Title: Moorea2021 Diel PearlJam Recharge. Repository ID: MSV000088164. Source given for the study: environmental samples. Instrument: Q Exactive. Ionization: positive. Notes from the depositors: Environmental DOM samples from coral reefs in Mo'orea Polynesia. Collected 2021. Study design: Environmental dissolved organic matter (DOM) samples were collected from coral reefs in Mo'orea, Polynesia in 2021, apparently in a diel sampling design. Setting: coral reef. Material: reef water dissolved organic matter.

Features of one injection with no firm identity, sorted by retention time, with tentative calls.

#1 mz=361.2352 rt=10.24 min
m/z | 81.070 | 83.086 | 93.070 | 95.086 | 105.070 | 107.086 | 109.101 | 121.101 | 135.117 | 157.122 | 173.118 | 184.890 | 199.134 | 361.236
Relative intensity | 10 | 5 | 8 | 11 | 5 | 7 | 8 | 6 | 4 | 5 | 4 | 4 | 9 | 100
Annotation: Tentative composition C20H34NaO4+.
Assigned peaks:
- 81.070 C6H9+
- 83.086 C6H11+
- 93.070 C7H9+
- 95.086 C7H11+
- 105.070 C8H9+
- 107.086 C8H11+
- 109.101 C8H13+
- 121.101 C9H13+
- 135.117 C10H15+
- 157.122 C9H17O2+
- 173.118 C9H17O3+ loss of C11H17NaO
- 199.134 C11H19O3+ loss of C9H15NaO
- 361.236 C20H34NaO4+ precursor

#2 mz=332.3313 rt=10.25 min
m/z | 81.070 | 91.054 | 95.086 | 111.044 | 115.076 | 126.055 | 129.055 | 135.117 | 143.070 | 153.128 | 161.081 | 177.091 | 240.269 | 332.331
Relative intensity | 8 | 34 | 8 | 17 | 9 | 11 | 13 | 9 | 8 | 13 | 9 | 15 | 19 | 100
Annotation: [M]+ of C23H42N; a weak lead is Benzyl-dimethyl-tetradecylammonium, CCCCCCCCCCCCCC[N+](C)(C)Cc1ccccc1 or something close to it.

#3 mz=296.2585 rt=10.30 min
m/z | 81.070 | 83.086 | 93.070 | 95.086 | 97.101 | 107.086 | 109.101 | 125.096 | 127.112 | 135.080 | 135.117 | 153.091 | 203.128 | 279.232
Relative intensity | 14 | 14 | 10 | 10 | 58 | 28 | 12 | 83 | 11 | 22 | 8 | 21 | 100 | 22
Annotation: Ion formula C18H34NO2+; adduct and structure open.
Assigned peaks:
- 81.070 C6H9+
- 83.086 C6H11+
- 93.070 C7H9+
- 95.086 C7H11+
- 97.101 C7H13+ loss of C11H21NO2
- 107.086 C8H11+ loss of C10H23NO2
- 109.101 C8H13+ loss of C10H21NO2
- 125.096 C8H13O+ loss of C10H21NO
- 127.112 C8H15O+ loss of C10H19NO
- 135.080 C9H11O+ loss of C9H23NO
- 135.117 C10H15+ loss of C8H19NO2
- 153.091 C9H13O2+ loss of C9H21N
- 279.232 C18H31O2+ loss of NH3

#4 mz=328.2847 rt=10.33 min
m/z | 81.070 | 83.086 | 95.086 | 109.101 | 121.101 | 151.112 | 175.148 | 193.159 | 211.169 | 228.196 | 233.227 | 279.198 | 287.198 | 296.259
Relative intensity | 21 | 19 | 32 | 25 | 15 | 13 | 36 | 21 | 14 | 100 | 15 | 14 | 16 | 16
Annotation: Ion formula C19H38NO3+; adduct and structure open. A better scan would help confirm this.
Assigned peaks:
- 81.070 C6H9+
- 83.086 C6H11+
- 95.086 C7H11+
- 109.101 C8H13+
- 121.101 C9H13+
- 151.112 C10H15O+ loss of C9H23NO2
- 175.148 C13H19+ loss of C6H19NO3
- 211.169 C13H23O2+ loss of C6H15NO
- 228.196 C13H26NO2+ loss of C6H12O
- 233.227 C17H29+ loss of C2H9NO3
- 296.259 C18H34NO2+ loss of CH4O

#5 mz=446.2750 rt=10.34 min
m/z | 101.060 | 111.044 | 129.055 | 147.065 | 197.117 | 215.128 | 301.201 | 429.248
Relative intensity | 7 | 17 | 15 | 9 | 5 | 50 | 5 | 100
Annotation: Tentatively CC1(C)COC(=O)CCCCC(=O)OCC(C)(C)COC(=O)CCCCC(=O)OC1 (C22H36O8, [M+NH4]+).
Assigned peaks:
- 101.060 C5H9O2+
- 111.044 C6H7O2+
- 129.055 C6H9O3+
- 147.065 C6H11O4+
- 197.117 C11H17O3+
- 215.128 C11H19O4+
- 301.201 C16H29O5+ loss of C6H11NO3
- 429.248 C22H37O8+ loss of NH3
Chance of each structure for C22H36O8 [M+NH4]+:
- CC1(C)COC(=O)CCCCC(=O)OCC(C)(C)COC(=O)CCCCC(=O)OC1 0.66
- other 0.34

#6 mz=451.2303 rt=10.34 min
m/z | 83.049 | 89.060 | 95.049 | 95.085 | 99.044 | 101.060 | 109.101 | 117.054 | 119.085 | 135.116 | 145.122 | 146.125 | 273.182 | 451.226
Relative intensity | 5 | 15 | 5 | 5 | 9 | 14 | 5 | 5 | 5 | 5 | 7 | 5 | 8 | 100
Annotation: Low-mass fragments fit 119.085 C9H11+, 117.054 C5H9O3+, 109.101 C8H13+, 101.060 C5H9O2+, 95.085 C7H11+, 95.049 C6H7O+, 89.060 C4H9O2+, 83.049 C5H7O+.

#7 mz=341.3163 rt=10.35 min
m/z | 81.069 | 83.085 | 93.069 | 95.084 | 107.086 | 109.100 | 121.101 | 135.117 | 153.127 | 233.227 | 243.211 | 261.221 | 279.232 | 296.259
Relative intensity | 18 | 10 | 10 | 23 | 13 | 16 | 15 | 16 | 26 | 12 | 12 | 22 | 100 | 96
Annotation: Losses from the precursor: C2H7N to 296.259. Low-mass fragments fit 153.127 C10H17O+, 135.117 C10H15+, 121.101 C9H13+, 107.086 C8H11+.

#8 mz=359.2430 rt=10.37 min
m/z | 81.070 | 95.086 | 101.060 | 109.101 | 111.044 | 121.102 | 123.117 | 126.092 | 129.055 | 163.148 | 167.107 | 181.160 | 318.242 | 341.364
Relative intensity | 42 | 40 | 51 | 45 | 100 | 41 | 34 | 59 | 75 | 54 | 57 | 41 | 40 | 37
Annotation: Likely formula C19H34O6 ([M+H]+, ion C19H35O6+). Likely class: Fatty Acyls. A better scan would help confirm this.
Assigned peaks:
- 81.070 C6H9+
- 95.086 C7H11+
- 101.060 C5H9O2+
- 109.101 C8H13+
- 111.044 C6H7O2+
- 121.102 C9H13+
- 123.117 C9H15+
- 129.055 C6H9O3+
- 163.148 C12H19+ loss of C7H16O6
- 167.107 C10H15O2+ loss of C9H20O4

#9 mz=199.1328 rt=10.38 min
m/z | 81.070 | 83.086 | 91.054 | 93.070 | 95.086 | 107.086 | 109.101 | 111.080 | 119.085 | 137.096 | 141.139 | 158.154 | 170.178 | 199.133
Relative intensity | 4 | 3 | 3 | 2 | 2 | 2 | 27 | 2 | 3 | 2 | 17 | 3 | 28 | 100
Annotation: Ion formula C11H19O3+; adduct and structure open.

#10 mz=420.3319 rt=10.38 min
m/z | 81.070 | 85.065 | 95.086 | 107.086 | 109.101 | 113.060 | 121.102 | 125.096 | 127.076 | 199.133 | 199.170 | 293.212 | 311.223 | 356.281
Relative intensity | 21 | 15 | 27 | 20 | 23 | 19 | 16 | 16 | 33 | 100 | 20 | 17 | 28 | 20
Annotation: Ranked ion formulas (unconfirmed): C22H46NO6+ (81% of fragment height). Top candidate: [M+NH4]+ of C22H42O6. If C22H46NO6+: main product ions: 199.170 C12H23O2+, 199.133 C11H19O3+, 127.076 C7H11O2+, 125.096 C8H13O+, 121.102 C9H13+, 113.060 C6H9O2+, 109.101 C8H13+, 107.086 C8H11+, 95.086 C7H11+, 85.065 C5H9O+, 81.070 C6H9+.

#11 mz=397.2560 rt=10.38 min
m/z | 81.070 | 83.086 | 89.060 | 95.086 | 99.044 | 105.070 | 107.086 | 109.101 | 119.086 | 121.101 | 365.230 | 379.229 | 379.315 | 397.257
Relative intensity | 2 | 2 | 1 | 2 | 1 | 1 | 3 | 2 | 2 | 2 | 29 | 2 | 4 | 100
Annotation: Likely formula C20H38O6 ([M+Na]+, ion C20H38NaO6+).
Assigned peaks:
- 81.070 C6H9+
- 83.086 C6H11+
- 89.060 C4H9O2+
- 95.086 C7H11+
- 99.044 C5H7O2+
- 105.070 C8H9+
- 107.086 C8H11+
- 109.101 C8H13+
- 119.086 C9H11+
- 121.101 C9H13+
- 365.230 C19H34NaO5+ loss of CH4O
- 397.257 C20H38NaO6+ precursor

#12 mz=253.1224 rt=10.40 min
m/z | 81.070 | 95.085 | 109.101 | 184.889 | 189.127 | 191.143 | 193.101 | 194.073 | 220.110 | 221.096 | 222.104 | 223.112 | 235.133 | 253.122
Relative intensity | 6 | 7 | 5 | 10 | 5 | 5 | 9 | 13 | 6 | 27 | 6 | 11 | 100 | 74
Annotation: Ion formula C17H17O2+; adduct and structure open. A better scan would help confirm this.

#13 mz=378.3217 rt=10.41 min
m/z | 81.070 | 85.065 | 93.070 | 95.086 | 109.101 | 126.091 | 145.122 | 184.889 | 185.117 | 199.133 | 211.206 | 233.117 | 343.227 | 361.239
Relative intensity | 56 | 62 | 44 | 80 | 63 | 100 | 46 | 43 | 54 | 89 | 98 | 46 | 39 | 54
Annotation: Ranked ion formulas (unconfirmed): C20H44NO5+ (66% of fragment height). Low-mass fragments fit 145.122 C8H17O2+, 126.091 C7H12NO+, 109.101 C8H13+, 95.086 C7H11+, 93.070 C7H9+, 85.065 C5H9O+, 81.070 C6H9+.

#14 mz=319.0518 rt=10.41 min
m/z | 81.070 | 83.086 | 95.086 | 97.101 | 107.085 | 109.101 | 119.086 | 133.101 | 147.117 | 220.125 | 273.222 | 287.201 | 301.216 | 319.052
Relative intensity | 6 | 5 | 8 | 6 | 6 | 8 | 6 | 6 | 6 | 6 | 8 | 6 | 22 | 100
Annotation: Low-mass fragments fit 109.101 C8H13+, 107.085 C8H11+, 97.101 C7H13+, 95.086 C7H11+, 83.086 C6H11+, 81.070 C6H9+.

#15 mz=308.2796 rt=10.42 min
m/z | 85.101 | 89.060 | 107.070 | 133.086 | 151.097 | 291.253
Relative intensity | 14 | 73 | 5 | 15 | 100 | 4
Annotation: [M+NH4]+ of C16H34O4; a weak lead is 2-[2-(2-decoxyethoxy)ethoxy]ethanol, CCCCCCCCCCOCCOCCOCCO or something close to it. Likely class: Organooxygen compounds.
Assigned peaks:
- 85.101 C6H13+
- 107.070 C4H11O3+
- 151.097 C6H15O4+ loss of C10H23N
- 291.253 C16H35O4+ loss of NH3
Chance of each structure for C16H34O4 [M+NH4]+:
- 2-[2-(2-decoxyethoxy)ethoxy]ethanol, CCCCCCCCCCOCCOCCOCCO 0.56
- 2-[2-[2-(8-methylnonoxy)ethoxy]ethoxy]ethanol, CC(C)CCCCCCCOCCOCCOCCO 0.11
- other 0.33

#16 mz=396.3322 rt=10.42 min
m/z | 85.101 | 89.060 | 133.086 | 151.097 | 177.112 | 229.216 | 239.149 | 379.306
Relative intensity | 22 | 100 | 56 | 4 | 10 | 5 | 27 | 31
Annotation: [M+NH4]+ of C20H42O6; a weak lead is 2-[2-[2-[2-(2-decoxyethoxy)ethoxy]ethoxy]ethoxy]ethanol, CCCCCCCCCCOCCOCCOCCOCCOCCO or something close to it. Likely class: Organooxygen compounds.
Assigned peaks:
- 85.101 C6H13+
- 89.060 C4H9O2+
- 133.086 C6H13O3+
- 151.097 C6H15O4+
- 177.112 C8H17O4+
- 239.149 C10H23O6+ loss of C10H23N
- 379.306 C20H43O6+ loss of NH3
Chance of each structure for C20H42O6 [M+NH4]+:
- 2-[2-[2-[2-(2-decoxyethoxy)ethoxy]ethoxy]ethoxy]ethanol, CCCCCCCCCCOCCOCCOCCOCCOCCO 0.51
- CCCCC(C)CCCCOCCOCCOCCOCCOCCO 0.06
- CCCCCCC(C)CCOCCOCCOCCOCCOCCO 0.05
- CC(C)CCCCCCCOCCOCCOCCOCCOCCO 0.04
- CCCCCC(C)CCCOCCOCCOCCOCCOCCO 0.04
- other 0.30

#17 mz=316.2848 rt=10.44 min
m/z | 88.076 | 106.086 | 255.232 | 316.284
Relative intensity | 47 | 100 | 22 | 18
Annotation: [M+H]+ of C18H37NO3; a weak lead is N,N-bis(2-hydroxyethyl)tetradecanamide, CCCCCCCCCCCCCC(=O)N(CCO)CCO or something close to it. Likely class: Fatty Acyls.
Assigned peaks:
- 88.076 C4H10NO+
- 106.086 C4H12NO2+
- 255.232 C16H31O2+ loss of C2H7NO
- 316.284 C18H38NO3+ precursor
Chance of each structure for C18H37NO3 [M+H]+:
- N,N-bis(2-hydroxyethyl)tetradecanamide, CCCCCCCCCCCCCC(=O)N(CCO)CCO 0.55
- other 0.45

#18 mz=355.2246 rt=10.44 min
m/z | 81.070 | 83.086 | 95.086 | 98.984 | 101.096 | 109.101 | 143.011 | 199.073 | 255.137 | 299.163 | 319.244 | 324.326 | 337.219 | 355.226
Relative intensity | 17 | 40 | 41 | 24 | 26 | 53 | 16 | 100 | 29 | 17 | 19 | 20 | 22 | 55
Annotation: Tentative composition C21H32NaO3+. A better scan would help confirm this.
Assigned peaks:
- 81.070 C6H9+
- 83.086 C6H11+
- 95.086 C7H11+
- 101.096 C6H13O+
- 109.101 C8H13+
- 143.011 C7H4NaO2+
- 199.073 C11H12NaO2+ loss of C10H20O
- 299.163 C17H24NaO3+ loss of C4H8
- 355.226 C21H32NaO3+ precursor

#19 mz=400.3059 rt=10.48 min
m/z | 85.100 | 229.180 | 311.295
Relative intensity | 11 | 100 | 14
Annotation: Tentative composition C22H42NO5+.
Assigned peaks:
- 85.100 C6H13+
- 229.180 C13H25O3+ loss of C9H17NO2
- 311.295 C20H39O2+ loss of C2H3NO3

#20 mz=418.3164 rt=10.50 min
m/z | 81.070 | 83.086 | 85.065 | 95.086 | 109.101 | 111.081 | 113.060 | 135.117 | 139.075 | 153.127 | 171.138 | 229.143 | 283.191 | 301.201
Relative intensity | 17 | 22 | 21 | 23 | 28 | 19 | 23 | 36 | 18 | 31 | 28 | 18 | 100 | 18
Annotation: Tentative composition C22H44NO6+.
Assigned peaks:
- 81.070 C6H9+
- 83.086 C6H11+
- 85.065 C5H9O+
- 95.086 C7H11+
- 109.101 C8H13+
- 111.081 C7H11O+
- 113.060 C6H9O2+
- 135.117 C10H15+
- 139.075 C8H11O2+
- 153.127 C10H17O+
- 171.138 C10H19O2+
- 229.143 C12H21O4+ loss of C10H23NO2
- 301.201 C16H29O5+ loss of C6H15NO

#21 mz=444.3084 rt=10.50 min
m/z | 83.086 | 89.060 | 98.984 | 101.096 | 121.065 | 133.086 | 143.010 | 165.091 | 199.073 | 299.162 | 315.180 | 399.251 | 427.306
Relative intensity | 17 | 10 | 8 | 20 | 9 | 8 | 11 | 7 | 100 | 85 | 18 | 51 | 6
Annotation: Likely formula C20H43O7P ([M+NH4]+, ion C20H47NO7P+).
Assigned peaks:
- 83.086 C6H11+
- 89.060 C4H9O2+
- 98.984 H4O4P+
- 101.096 C6H13O+
- 121.065 C8H9O+
- 133.086 C6H13O3+
- 143.010 C2H8O5P+
- 165.091 C10H13O2+
- 199.073 C6H16O5P+
- 299.162 C12H28O6P+ loss of C8H19NO
- 399.251 C18H40O7P+ loss of C2H7N
Chance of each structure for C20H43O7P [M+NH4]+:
- CCCCCCOCCOP(=O)(OCCOCCCC)OCCOCCCC (in silico) 0.10
- other 0.90

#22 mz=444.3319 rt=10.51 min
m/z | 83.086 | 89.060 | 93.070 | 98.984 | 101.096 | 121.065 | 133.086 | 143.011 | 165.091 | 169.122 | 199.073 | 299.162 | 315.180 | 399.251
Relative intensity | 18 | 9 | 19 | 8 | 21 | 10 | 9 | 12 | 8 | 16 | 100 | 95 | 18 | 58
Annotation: Likely formula C24H42O6 ([M+NH4]+, ion C24H46NO6+). Some main peaks are unassigned, so the spectrum may be mixed.

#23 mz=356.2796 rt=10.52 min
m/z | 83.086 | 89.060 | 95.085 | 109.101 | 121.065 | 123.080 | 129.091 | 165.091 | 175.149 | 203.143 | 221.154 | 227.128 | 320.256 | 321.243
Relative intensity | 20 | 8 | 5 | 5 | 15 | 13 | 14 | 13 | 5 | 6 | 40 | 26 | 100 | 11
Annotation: Ion formula C20H38NO4+; adduct and structure open. A better scan would help confirm this.

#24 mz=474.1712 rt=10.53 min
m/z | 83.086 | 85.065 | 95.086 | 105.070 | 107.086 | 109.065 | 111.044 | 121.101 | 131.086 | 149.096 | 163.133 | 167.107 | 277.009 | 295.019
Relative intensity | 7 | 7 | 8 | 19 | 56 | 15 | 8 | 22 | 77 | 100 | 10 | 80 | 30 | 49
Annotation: Low-mass fragments fit 167.107 C10H15O2+, 163.133 C8H19O3+, 149.096 C10H13O+, 131.086 C10H11+, 121.101 C9H13+, 111.044 C6H7O2+, 109.065 C7H9O+, 107.086 C8H11+, 105.070 C8H9+, 95.086 C7H11+, 85.065 C5H9O+, 83.086 C6H11+.

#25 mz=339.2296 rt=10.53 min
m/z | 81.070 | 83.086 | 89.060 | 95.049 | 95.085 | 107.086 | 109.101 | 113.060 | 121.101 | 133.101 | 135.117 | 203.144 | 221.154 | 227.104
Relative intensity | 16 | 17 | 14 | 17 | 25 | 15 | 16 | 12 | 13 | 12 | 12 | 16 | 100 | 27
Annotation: Tentative composition C16H36O5P+. A better scan would help confirm this.
Assigned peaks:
- 81.070 C6H9+
- 83.086 C6H11+
- 89.060 C4H9O2+
- 95.049 C6H7O+
- 95.085 C7H11+
- 107.086 C8H11+
- 109.101 C8H13+
- 113.060 C6H9O2+
- 121.101 C9H13+
- 133.101 C10H13+
- 135.117 C10H15+
- 203.144 C14H19O+ loss of C2H17O4P
- 221.154 C14H21O2+ loss of C2H15O3P
- 227.104 C8H20O5P+ loss of C8H16

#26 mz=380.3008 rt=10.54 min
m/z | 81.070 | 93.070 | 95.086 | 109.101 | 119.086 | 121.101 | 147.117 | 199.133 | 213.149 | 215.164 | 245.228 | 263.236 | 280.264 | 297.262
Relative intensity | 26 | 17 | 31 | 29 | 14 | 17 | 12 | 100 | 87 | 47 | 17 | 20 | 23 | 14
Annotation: Tentative composition C19H42NO6+. A better scan would help confirm this.
Assigned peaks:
- 81.070 C6H9+
- 93.070 C7H9+
- 95.086 C7H11+
- 109.101 C8H13+
- 119.086 C9H11+
- 121.101 C9H13+
- 147.117 C11H15+
- 199.133 C11H19O3+ loss of C8H23NO3
- 280.264 C18H34NO+ loss of CH8O5

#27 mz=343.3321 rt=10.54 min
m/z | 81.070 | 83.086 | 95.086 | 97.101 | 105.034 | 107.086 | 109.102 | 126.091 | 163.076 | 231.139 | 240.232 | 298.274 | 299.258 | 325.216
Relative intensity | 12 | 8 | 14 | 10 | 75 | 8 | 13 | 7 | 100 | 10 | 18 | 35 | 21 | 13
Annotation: Ranked ion formulas (unconfirmed): C20H43N2O2+ (79% of fragment height). Top candidate: [M+H]+ of C20H42N2O2. If C20H43N2O2+: main product ions: 298.274 C18H36NO2+, 240.232 C15H30NO+, 126.091 C7H12NO+, 109.102 C8H13+, 107.086 C8H11+, 97.101 C7H13+, 95.086 C7H11+, 83.086 C6H11+, 81.070 C6H9+. Losses from the precursor: C2H7N to 298.274.

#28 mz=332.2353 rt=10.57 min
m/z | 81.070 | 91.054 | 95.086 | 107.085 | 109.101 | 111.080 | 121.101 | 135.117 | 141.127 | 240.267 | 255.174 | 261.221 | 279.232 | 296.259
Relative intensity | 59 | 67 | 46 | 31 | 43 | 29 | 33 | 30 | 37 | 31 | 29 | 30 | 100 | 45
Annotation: Losses from the precursor: HCl to 296.259. Low-mass fragments fit 141.127 C9H17O+, 135.117 C10H15+, 121.101 C9H13+, 111.080 C7H11O+, 109.101 C8H13+, 107.085 C8H11+, 95.086 C7H11+, 91.054 C7H7+, 81.070 C6H9+.

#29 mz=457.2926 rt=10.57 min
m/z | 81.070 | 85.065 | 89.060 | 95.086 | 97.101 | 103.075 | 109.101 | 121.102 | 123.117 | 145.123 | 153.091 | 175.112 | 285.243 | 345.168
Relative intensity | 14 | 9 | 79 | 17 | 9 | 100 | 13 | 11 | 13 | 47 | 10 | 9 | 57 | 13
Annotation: Ranked ion formulas (unconfirmed): C21H46O8P+ (88% of fragment height); C26H42NaO5+ (88% of fragment height). Low-mass fragments fit 153.091 C9H13O2+, 145.123 C8H17O2+, 123.117 C9H15+, 121.102 C9H13+, 109.101 C8H13+, 103.075 C5H11O2+, 97.101 C7H13+, 95.086 C7H11+, 89.060 C4H9O2+, 85.065 C5H9O+, 81.070 C6H9+.
